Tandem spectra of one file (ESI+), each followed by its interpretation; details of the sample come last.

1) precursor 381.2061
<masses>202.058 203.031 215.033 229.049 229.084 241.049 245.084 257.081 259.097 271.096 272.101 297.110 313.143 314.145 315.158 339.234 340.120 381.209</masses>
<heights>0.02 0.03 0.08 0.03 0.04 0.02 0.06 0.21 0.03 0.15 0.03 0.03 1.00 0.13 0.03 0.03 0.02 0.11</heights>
<ion>"" "" "C12H7O4+" "" "" "" "" "C15H13O4+" "" "C16H15O4+" "" "" "C19H21O4+" "" "" "" "" "C24H29O4+ (precursor)"</ion>
Interpretation: Likely formula C24H28O4 ([M+H]+, ion C24H29O4+). Likely class: Coumarins and derivatives. Eluted at 9.4 min.
Chance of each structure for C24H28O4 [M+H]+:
  Ponfolin, C=CC(C)(C)Oc1c2c(c(C(C)(C)C=C)c3oc(=O)ccc13)OC(C)(C)C=C2, p=48%
  Clausarin, C=CC(C)(C)c1cc2c(O)c3c(c(C(C)(C)C=C)c2oc1=O)OC(C)(C)C=C3, p=6%
  none of these, p=46%

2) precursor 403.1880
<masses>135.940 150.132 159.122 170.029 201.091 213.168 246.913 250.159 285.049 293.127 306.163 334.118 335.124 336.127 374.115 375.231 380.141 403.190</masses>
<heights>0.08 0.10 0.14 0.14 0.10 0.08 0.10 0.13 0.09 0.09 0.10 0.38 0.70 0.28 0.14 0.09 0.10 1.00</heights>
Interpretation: Ion formula probably C24H28NaO4+. This scan alone may not settle the call. Eluted at 9.4 min.

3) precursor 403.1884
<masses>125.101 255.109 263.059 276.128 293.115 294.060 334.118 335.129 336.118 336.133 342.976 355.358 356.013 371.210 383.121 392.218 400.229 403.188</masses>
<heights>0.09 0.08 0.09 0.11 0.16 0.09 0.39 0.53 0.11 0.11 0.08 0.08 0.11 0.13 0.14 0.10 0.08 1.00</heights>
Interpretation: Ion formula probably C24H28NaO4+. This scan alone may not settle the call. Eluted at 9.4 min.

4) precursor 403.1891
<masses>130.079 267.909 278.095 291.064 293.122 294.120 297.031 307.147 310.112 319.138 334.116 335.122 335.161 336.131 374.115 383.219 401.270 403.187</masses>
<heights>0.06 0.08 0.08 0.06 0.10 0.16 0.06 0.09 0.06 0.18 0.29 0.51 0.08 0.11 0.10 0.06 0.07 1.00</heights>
<ion>"" "" "" "C16H12NaO4+" "" "" "" "" "" "" "" "C19H20NaO4+" "" "" "" "" "" "C24H28NaO4+ (precursor)"</ion>
Interpretation: Ion formula probably C24H28NaO4+. This scan alone may not settle the call. Eluted at 9.5 min.

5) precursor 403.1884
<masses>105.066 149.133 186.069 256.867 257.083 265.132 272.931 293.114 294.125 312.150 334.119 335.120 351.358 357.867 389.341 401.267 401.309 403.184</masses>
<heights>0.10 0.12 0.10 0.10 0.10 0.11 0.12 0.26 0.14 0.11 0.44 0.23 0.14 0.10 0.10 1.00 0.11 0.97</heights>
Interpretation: Ion formula probably C24H28NaO4+. This scan alone may not settle the call. Eluted at 9.5 min.

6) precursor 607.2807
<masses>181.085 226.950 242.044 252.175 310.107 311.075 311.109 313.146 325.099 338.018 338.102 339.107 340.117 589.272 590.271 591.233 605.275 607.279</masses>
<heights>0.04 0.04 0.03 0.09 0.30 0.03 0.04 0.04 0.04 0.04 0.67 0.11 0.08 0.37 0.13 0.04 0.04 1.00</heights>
<ion>"C10H13O3+" "" "C13H8NO4+" "C18H22N+" "C18H16NO4+" "" "" "" "" "" "C19H16NO5+" "" "C19H18NO5+" "C37H37N2O5+" "" "" "" ""</ion>
Interpretation: Ion formula probably C37H39N2O6+. Eluted at 9.5 min.

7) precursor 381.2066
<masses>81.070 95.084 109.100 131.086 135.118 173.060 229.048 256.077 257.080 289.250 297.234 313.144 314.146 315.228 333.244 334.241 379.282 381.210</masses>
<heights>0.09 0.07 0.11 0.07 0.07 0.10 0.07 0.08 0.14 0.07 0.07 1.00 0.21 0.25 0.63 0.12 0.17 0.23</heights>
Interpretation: Likely formula C24H28O4 ([M+H]+, ion C24H29O4+). Eluted at 9.5 min.

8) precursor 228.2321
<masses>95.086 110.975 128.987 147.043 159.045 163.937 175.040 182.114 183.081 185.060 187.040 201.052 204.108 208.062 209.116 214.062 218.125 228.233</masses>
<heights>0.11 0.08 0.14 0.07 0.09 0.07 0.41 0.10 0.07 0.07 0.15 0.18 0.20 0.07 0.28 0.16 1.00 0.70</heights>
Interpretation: Ion formula probably C14H30NO+. This scan alone may not settle the call. Some main peaks are unassigned, so the spectrum may be mixed. Eluted at 9.5 min.

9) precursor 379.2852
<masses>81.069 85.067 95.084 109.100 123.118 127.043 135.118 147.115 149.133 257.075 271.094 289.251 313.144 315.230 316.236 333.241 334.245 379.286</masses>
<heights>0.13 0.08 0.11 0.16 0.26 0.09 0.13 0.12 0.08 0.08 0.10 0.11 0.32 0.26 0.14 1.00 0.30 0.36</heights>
<ion>"C6H9+" "" "C7H11+" "C8H13+" "C9H15+" "" "C10H15+" "" "C11H17+" "" "" "C20H33O+" "" "C21H31O2+" "" "C21H33O3+" "" "C23H39O4+ (precursor)"</ion>
Interpretation: Likely formula C23H38O4 ([M+H]+, ion C23H39O4+). Eluted at 9.5 min.

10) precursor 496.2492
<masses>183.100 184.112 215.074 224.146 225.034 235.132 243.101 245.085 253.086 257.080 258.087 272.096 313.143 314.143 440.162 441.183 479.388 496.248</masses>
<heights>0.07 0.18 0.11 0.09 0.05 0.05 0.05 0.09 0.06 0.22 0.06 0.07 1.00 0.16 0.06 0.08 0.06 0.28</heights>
<ion>"C10H15O3+" "C13H14N+" "" "" "" "C14H19O3+" "C15H15O3+" "" "C16H13O3+" "C15H13O4+" "" "" "C19H21O4+" "" "" "" "" "C32H34NO4+ (precursor)"</ion>
Interpretation: Ion formula probably C32H34NO4+. This scan alone may not settle the call. Eluted at 9.6 min.

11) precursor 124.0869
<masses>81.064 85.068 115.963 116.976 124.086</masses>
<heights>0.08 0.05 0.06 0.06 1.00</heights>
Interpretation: Ion formula probably C6H10N3+. Eluted at 9.6 min.

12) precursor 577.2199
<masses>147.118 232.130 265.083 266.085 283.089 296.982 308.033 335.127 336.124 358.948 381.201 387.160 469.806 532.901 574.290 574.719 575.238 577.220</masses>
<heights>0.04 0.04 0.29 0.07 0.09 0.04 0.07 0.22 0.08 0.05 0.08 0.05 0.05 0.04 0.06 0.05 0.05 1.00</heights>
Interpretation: Ion formula C34H34NaO7+; adduct and structure open. This scan alone may not settle the call. Eluted at 9.6 min.

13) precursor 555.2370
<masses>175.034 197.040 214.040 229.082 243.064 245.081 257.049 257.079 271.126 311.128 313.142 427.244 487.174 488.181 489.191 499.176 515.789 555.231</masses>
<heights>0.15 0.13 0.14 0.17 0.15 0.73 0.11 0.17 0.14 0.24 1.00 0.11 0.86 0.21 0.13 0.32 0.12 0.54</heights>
<ion>"" "" "" "" "C14H11O4+" "C14H13O4+" "" "C15H13O4+" "" "C19H19O4+" "C19H21O4+" "" "C29H27O7+" "" "C29H29O7+" "C30H27O7+" "" "C34H35O7+ (precursor)"</ion>
Interpretation: Likely formula C34H34O7 ([M+H]+, ion C34H35O7+). This scan alone may not settle the call. Eluted at 9.6 min.

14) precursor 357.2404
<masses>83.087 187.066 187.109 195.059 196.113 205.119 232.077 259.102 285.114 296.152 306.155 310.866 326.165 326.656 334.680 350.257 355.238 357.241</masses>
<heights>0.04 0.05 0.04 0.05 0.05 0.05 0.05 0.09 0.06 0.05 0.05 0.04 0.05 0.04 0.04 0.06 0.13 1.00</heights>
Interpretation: Ion formula C21H34NaO3+; adduct and structure open. This ion alone may not settle the call. Eluted at 9.7 min.

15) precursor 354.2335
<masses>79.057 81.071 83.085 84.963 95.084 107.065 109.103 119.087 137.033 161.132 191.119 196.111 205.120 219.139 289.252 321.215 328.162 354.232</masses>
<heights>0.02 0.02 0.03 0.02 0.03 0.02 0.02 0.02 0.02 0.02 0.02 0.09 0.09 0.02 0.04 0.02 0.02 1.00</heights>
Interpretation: Low-mass fragments fit 161.132 C12H17+, 83.085 C6H11+. Eluted at 9.7 min.

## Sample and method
Organism or sample type: Citrus sinensis
Acquired on: maXis 4G
Preparation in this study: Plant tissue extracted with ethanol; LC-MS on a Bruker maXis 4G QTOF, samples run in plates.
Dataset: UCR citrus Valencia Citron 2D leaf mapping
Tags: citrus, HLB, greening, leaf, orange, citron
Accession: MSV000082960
